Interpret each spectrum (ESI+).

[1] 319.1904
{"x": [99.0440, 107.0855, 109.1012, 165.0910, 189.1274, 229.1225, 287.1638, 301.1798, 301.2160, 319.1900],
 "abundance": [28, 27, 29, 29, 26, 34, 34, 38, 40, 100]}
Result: The ion is C19H27O4+. Estimated probability 1.00. Retention 8.8 min.

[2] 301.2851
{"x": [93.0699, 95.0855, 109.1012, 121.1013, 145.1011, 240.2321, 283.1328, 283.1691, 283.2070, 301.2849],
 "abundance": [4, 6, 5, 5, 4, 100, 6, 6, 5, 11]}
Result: Ion C17H37N2O2+, likely [M+H]+ of C17H36N2O2; structure open. Estimated probability 0.81. Retention 8.8 min.
Ranked candidates for C17H36N2O2 [M+H]+: lauramidopropyl dimethylamine oxide, CCCCCCCCCCCC(=O)NCCC[N+](C)(C)[O-] (49%) | none of these (51%)

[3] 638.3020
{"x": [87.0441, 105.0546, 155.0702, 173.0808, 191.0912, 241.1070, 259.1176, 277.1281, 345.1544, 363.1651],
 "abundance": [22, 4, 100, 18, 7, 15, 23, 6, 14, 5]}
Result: Likely CC(O)CC(=O)OC(C)CC(=O)OC(C)CC(=O)OC(C)CC(=O)OC(C)CC(=O)OC(C)CC(=O)OC(C)CC(=O)O (C28H44O15, [M+NH4]+). Class: Carboxylic acids and derivatives. Estimated probability 0.75. Retention 8.8 min.
Ranked candidates for C28H44O15 [M+NH4]+: CC(O)CC(=O)OC(C)CC(=O)OC(C)CC(=O)OC(C)CC(=O)OC(C)CC(=O)OC(C)CC(=O)OC(C)CC(=O)O (75%) | none of these (25%)

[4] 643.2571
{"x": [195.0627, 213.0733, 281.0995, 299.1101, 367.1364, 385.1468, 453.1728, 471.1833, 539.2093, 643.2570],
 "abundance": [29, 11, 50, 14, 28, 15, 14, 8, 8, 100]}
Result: Likely CC(O)CC(=O)OC(C)CC(=O)OC(C)CC(=O)OC(C)CC(=O)OC(C)CC(=O)OC(C)CC(=O)OC(C)CC(=O)O (C28H44O15, [M+Na]+). Class: Carboxylic acids and derivatives. Estimated probability 0.80. Retention 8.8 min.
Ranked candidates for C28H44O15 [M+Na]+: CC(O)CC(=O)OC(C)CC(=O)OC(C)CC(=O)OC(C)CC(=O)OC(C)CC(=O)OC(C)CC(=O)OC(C)CC(=O)O (80%) | none of these (20%)

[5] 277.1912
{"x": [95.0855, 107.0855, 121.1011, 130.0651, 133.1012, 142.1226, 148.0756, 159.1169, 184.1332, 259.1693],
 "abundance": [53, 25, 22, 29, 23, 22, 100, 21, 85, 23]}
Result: Ion C16H25N2O2+, likely [M+H]+ of C16H24N2O2; structure open. Estimated probability 0.80. Retention 8.9 min.

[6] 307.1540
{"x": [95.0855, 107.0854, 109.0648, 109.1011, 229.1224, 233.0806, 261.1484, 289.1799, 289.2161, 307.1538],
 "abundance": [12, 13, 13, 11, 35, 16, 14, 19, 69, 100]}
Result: Ion C17H23O5+, likely [M+H]+ of C17H22O5; structure open. Estimated probability 0.79. Retention 8.9 min.

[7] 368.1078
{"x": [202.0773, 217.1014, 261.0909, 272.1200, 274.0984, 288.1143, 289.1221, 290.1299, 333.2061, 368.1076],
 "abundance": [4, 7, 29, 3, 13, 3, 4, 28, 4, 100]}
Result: [M+H]+ of C16H18FN3O4S; a weak lead is CC(C)c1nc(N(C)S(C)(=O)=O)nc(-c2ccc(F)cc2)c1C(=O)O or something close to it. Estimated probability 0.51. Retention 9.0 min.
Ranked candidates for C16H18FN3O4S [M+H]+: CC(C)c1nc(N(C)S(C)(=O)=O)nc(-c2ccc(F)cc2)c1C(=O)O (28%) | none of these (72%)

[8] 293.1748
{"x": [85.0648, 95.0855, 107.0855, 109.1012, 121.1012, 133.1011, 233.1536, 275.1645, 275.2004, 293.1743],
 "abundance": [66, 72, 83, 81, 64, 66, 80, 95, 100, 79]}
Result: The ion is C17H25O4+. Estimated probability 0.99. Retention 9.1 min.

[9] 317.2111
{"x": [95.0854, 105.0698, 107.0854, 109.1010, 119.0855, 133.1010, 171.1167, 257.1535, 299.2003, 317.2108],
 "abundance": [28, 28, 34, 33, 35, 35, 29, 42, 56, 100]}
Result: [M+H]+ of C20H28O3; best candidate, uncertain: CC1=CCCC2(C)OC2CCC(C)=CC2OC(=O)C(C)=C2CC1. Estimated probability 0.50. Retention 9.1 min.
Ranked candidates for C20H28O3 [M+H]+: CC1=CCCC2(C)OC2CCC(C)=CC2OC(=O)C(C)=C2CC1 (50%) | hydroxyretinoate, CC(C=CC1=C(C)C(O)CCC1(C)C)=CC=CC(C)=CC(=O)O (7%) | isosarcophine, CC1=CC2OC(=O)C(C)=C2CCC2(C)OC2CCC(C)=CCC1 (3%) | none of these (40%)

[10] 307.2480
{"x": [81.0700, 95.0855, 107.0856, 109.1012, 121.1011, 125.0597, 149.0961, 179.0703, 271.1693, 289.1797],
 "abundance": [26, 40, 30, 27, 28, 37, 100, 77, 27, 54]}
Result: Ion C16H35O5+, likely [M+H]+ of C16H34O5; structure open. This scan alone may not settle the call. Estimated probability 0.91. Retention 9.1 min.
Ranked candidates for C16H34O5 [M+H]+: CCCCOCC(C)OCC(C)OCC(C)OCC(C)O (8%) | 2-[2-[2-(2-butoxypropoxy)propoxy]propoxy]propan-1-ol, CCCCOC(C)COC(C)COC(C)COC(C)CO (3%) | none of these (89%)

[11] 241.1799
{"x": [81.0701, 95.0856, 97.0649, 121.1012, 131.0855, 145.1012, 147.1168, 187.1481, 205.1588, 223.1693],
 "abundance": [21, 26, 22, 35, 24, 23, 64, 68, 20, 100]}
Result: Tentatively the lipid FA 14:2;O (C14H24O3, [M+H]+). Estimated probability 0.51. Retention 9.1 min.

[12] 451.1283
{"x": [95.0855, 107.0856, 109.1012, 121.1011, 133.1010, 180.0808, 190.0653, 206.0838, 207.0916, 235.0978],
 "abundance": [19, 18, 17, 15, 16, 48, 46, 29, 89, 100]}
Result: Ion formula probably C22H20ClN6O3+. Estimated probability 0.56. Retention 9.2 min.

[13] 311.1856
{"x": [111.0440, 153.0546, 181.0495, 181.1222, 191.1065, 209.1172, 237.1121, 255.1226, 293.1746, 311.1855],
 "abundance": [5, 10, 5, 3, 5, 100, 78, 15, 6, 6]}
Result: Ion C17H27O5+, likely [M+H]+ of C17H26O5; structure open. Estimated probability 0.83. Retention 9.3 min.

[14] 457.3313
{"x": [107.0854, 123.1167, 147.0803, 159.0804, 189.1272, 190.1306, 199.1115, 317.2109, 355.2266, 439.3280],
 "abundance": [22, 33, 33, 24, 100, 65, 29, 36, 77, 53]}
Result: Ion C29H45O4+, likely [M+H]+ of C29H44O4; structure open. Estimated probability 0.74. Retention 9.4 min.
Ranked candidates for C29H44O4 [M+H]+: Callystatin A, CCC(C=CC1CC=CC(=O)O1)=CC(C)CC=CC(C)=CC(C)C(=O)C(C)C(O)C(C)CC (16%) | CC(C)=CCCC1=C2C(CC3(C)C2CC(O)C2C4(C)CCC(O)C(C)C4CCC23C)OC1=O (3%) | none of these (81%)

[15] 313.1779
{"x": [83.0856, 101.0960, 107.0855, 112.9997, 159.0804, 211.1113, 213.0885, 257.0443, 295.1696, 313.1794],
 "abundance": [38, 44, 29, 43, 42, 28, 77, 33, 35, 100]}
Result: Ion formula probably C20H25O3+. Estimated probability 0.79. Retention 9.4 min.

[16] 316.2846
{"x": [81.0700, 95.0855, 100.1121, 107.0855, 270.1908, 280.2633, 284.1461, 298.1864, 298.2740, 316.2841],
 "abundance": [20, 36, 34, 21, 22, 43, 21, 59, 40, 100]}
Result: The ion is C18H38NO3+. This scan alone may not settle the call. Estimated probability 0.98. Retention 9.5 min.

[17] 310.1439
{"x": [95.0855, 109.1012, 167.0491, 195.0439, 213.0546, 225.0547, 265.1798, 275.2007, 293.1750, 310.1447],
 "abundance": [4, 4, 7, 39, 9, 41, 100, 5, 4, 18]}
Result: Ion formula probably C19H20NO3+. Much of the strong signal is not assigned to this ion. Retention 9.5 min.

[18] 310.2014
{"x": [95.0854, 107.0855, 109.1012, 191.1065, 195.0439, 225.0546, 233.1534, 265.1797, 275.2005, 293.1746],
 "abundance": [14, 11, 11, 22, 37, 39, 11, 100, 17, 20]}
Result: Ion formula probably C17H28NO4+. Estimated probability 0.79. Retention 9.5 min.

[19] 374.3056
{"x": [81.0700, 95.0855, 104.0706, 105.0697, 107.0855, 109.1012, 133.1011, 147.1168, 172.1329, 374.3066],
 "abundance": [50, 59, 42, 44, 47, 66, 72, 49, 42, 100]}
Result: Ion formula probably C24H40NO2+. Estimated probability 0.76. Retention 9.5 min.

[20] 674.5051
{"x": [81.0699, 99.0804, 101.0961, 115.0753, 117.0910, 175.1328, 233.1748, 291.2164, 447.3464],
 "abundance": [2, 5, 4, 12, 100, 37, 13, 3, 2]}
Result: Likely PPG (11), CC(O)COC(C)COC(C)COC(C)COC(C)COC(C)COC(C)COC(C)COC(C)COC(C)COC(C)CO (C33H68O12, [M+NH4]+). Class: Organooxygen compounds. Estimated probability 0.71. Retention 9.5 min.
Ranked candidates for C33H68O12 [M+NH4]+: PPG (11), CC(O)COC(C)COC(C)COC(C)COC(C)COC(C)COC(C)COC(C)COC(C)COC(C)COC(C)CO (71%) | none of these (29%)

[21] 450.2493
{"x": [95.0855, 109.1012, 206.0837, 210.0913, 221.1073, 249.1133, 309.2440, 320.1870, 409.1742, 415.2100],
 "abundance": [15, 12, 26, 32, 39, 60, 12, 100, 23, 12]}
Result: Ion formula probably C25H32N5O3+. Estimated probability 0.71. Retention 9.6 min.
Ranked candidates for C25H31N5O3 [M+H]+: CCCCC(=O)N(Cc1ccc(-c2ccccc2-c2nnnn2C)cc1)C(C(=O)O)C(C)C (30%) | CCCCC(=O)N(Cc1ccc(-c2ccccc2-c2nnn(C)n2)cc1)C(C(=O)O)C(C)C (10%) | none of these (60%)

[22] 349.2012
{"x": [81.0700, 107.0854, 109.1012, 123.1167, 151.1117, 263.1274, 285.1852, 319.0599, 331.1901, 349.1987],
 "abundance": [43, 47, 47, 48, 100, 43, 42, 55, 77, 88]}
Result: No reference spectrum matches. Formula: undetermined. Losses from the precursor: H2O to 331.1901, CH2O2 + H2O to 285.1852. Fragments with one fitting formula: 151.1117 C10H15O+, 123.1167 C9H15+, 109.1012 C8H13+, 107.0854 C8H11+, 81.0700 C6H9+. Retention 9.6 min.

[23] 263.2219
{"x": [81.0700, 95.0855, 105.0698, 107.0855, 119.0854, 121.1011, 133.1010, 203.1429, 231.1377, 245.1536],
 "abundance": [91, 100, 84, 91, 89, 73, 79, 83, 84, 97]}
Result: Ion C14H31O4+, likely [M+H]+ of C14H30O4; structure open. This scan alone may not settle the call. Estimated probability 0.72. Retention 9.6 min.

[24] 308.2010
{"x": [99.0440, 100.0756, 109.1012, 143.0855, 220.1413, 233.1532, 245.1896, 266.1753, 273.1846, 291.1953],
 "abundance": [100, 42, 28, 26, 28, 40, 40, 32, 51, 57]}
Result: Ion formula probably C21H26NO+. This scan alone may not settle the call. Estimated probability 0.75. Retention 9.6 min.

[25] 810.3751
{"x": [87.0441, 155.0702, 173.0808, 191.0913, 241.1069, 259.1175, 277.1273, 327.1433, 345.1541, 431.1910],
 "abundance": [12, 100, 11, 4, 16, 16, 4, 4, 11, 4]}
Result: Likely CC(O)CC(=O)OC(C)CC(=O)OC(C)CC(=O)OC(C)CC(=O)OC(C)CC(=O)OC(C)CC(=O)OC(C)CC(=O)OC(C)CC(=O)OC(C)CC(=O)O (C36H56O19, [M+NH4]+). Class: Carboxylic acids and derivatives. Estimated probability 0.75. Retention 9.7 min.
Ranked candidates for C36H56O19 [M+NH4]+: CC(O)CC(=O)OC(C)CC(=O)OC(C)CC(=O)OC(C)CC(=O)OC(C)CC(=O)OC(C)CC(=O)OC(C)CC(=O)OC(C)CC(=O)OC(C)CC(=O)O (75%) | none of these (25%)

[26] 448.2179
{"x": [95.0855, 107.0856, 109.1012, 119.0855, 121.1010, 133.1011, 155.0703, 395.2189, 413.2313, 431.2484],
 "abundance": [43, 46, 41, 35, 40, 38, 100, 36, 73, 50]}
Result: Ion C20H34NO10+, likely [M+NH4]+ of C20H30O10; structure open. This scan alone may not settle the call. Estimated probability 0.90. Retention 9.7 min.
Ranked candidates for C20H30O10 [M+NH4]+: CC1CC(=O)OC(C)CC(=O)OC(C)CC(=O)OC(C)CC(=O)OC(C)CC(=O)O1 (38%) | none of these (62%)

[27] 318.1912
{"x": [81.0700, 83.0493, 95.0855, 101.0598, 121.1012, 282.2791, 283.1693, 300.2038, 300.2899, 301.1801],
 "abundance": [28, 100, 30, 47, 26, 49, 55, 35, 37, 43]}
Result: Ion formula probably C15H28NO6+. Estimated probability 0.72. Retention 9.7 min.

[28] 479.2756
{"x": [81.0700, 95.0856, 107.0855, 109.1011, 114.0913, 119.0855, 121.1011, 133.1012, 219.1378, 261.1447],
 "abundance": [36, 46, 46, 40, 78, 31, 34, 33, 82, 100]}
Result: Ion C25H39N2O7+, likely [M+H]+ of C25H38N2O7; structure open. Estimated probability 0.75. Retention 9.7 min.

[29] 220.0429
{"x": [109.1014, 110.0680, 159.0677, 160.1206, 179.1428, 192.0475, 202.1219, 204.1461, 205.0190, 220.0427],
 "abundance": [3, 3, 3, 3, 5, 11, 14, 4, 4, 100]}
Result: Ion formula probably C11H10NO2S+. This spectrum alone may not be enough to confirm it. Retention 9.7 min.

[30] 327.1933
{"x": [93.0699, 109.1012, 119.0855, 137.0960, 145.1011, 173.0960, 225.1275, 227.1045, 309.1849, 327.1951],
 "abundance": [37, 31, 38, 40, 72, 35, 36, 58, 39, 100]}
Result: Ion formula probably C21H27O3+. Estimated probability 0.80. Retention 9.8 min.

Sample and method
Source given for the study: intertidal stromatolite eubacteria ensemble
Instrument: Q Exactive
Preparation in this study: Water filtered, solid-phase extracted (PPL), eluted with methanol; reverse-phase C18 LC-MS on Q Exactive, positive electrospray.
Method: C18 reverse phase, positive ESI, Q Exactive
Setting: stromatolite barrage pool
Site: S3
Material: pool water (dissolved organic matter)
Study: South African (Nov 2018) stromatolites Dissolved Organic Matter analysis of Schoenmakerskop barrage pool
